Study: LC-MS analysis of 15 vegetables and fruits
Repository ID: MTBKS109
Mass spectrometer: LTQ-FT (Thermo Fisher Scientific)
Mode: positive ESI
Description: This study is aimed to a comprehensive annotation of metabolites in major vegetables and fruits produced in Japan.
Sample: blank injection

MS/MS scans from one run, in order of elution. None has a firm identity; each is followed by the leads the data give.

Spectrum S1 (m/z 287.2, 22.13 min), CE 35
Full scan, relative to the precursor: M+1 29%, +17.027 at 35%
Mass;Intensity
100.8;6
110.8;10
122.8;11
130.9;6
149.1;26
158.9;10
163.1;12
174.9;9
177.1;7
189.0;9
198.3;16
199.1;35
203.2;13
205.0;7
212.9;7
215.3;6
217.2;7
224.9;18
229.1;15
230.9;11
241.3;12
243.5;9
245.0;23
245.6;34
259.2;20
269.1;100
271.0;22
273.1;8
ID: Best ion formula, uncertain: C16H31O4+. This spectrum alone may not be enough to confirm it.

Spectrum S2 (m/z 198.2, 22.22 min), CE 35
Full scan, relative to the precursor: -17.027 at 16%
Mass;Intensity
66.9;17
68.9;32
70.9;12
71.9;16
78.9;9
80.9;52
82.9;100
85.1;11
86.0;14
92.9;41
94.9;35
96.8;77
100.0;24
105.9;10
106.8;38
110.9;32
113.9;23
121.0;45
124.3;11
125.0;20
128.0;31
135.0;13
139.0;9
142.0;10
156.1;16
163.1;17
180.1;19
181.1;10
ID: Best ion formula, uncertain: C12H24NO+. This spectrum alone may not be enough to confirm it.

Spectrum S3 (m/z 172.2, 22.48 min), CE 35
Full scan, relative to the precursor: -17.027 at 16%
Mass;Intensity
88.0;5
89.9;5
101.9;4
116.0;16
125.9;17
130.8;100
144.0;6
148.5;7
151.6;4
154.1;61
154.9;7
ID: Best ion formula, uncertain: C10H22NO+. This spectrum alone may not be enough to confirm it.

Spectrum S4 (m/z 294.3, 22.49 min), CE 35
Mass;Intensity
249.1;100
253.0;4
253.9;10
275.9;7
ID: Best ion formula, uncertain: C15H36NO4+. This spectrum alone may not be enough to confirm it.

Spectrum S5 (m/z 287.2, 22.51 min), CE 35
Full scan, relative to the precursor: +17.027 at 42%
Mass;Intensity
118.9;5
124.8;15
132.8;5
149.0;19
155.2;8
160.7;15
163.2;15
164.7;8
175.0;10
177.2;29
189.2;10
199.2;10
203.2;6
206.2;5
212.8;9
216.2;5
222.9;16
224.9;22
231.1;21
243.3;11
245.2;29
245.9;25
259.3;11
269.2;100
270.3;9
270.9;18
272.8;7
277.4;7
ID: Best ion formula, uncertain: C16H31O4+. This spectrum alone may not be enough to confirm it.

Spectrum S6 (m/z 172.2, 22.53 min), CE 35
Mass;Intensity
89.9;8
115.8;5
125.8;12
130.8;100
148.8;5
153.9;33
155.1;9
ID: Best ion formula, uncertain: C10H22NO+. This spectrum alone may not be enough to confirm it.

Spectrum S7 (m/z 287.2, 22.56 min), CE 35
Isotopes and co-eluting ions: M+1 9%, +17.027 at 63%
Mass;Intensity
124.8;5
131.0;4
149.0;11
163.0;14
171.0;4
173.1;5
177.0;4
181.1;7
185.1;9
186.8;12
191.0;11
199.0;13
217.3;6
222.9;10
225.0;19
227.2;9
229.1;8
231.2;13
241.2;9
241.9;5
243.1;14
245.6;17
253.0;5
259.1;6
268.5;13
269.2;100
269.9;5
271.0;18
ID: Best ion formula, uncertain: C16H31O4+. This spectrum alone may not be enough to confirm it.

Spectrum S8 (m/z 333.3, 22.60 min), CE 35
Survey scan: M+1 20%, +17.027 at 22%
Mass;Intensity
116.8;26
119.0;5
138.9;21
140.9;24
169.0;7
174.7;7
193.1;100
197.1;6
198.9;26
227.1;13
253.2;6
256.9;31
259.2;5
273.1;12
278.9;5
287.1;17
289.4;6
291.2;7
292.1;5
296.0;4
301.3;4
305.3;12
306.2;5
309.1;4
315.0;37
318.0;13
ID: Best ion formula, uncertain: C19H41O4+. This spectrum alone may not be enough to confirm it.

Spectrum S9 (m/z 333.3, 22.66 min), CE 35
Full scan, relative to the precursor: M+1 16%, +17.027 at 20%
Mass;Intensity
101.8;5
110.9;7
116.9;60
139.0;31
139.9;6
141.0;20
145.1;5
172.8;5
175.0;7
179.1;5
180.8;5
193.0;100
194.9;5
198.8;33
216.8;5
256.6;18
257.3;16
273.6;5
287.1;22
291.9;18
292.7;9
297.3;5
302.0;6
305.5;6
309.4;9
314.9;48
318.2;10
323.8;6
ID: Best ion formula, uncertain: C19H41O4+. This spectrum alone may not be enough to confirm it.

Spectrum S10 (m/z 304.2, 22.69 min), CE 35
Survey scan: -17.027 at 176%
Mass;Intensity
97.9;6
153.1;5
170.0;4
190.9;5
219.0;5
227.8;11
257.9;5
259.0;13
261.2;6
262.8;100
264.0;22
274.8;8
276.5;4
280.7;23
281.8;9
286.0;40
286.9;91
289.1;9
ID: Best ion formula, uncertain: C16H34NO4+. This spectrum alone may not be enough to confirm it.

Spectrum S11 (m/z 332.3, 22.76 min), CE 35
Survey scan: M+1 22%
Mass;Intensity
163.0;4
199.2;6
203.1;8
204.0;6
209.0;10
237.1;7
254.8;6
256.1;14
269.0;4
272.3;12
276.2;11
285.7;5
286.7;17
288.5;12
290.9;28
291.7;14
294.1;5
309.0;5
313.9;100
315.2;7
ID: Best ion formula, uncertain: C18H38NO4+. This spectrum alone may not be enough to confirm it.

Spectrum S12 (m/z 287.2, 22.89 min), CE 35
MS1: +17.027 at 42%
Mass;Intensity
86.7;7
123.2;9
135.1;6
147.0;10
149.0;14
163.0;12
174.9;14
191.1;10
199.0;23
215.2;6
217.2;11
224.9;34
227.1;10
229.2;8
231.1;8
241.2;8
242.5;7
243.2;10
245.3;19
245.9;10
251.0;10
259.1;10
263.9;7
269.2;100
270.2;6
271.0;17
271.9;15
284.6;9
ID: Best ion formula, uncertain: C16H31O4+. This spectrum alone may not be enough to confirm it.

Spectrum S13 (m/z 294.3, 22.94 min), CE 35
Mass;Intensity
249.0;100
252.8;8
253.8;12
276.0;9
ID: Best ion formula, uncertain: C15H36NO4+. This spectrum alone may not be enough to confirm it.

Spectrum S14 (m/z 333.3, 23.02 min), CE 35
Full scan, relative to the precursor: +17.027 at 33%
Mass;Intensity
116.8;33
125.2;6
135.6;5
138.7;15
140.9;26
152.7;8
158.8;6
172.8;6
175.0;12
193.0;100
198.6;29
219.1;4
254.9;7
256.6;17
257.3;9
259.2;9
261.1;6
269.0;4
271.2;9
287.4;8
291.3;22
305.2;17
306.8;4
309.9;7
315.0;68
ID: Best ion formula, uncertain: C19H41O4+. This spectrum alone may not be enough to confirm it.

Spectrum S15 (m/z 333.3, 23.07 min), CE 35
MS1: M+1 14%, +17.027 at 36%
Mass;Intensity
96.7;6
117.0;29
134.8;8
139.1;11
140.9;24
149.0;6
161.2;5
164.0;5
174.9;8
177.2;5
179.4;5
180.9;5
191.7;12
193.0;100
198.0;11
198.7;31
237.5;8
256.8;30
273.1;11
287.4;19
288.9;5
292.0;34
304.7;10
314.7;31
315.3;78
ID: Best ion formula, uncertain: C19H41O4+. This spectrum alone may not be enough to confirm it.

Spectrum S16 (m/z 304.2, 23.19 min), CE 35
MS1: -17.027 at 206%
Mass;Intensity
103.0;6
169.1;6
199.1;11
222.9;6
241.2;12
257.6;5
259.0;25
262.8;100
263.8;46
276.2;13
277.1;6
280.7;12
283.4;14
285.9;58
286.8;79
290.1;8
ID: Best ion formula, uncertain: C16H34NO4+. This spectrum alone may not be enough to confirm it.

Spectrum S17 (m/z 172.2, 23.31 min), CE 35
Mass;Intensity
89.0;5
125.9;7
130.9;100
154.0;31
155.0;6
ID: Best ion formula, uncertain: C10H22NO+. This spectrum alone may not be enough to confirm it. The spectrum may be mixed.

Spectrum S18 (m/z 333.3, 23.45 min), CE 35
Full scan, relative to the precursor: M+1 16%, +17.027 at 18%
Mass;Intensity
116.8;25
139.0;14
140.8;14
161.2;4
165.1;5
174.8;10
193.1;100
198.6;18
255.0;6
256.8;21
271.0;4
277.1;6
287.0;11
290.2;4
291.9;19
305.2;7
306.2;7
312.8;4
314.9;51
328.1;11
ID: Best ion formula, uncertain: C19H41O4+. This spectrum alone may not be enough to confirm it.

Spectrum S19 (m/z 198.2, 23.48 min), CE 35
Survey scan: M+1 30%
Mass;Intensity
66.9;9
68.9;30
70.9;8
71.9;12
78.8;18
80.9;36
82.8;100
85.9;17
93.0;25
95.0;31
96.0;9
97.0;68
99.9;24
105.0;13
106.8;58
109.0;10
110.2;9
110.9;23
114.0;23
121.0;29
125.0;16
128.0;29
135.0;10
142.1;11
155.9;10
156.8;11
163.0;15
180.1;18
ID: Best ion formula, uncertain: C12H24NO+. This spectrum alone may not be enough to confirm it.
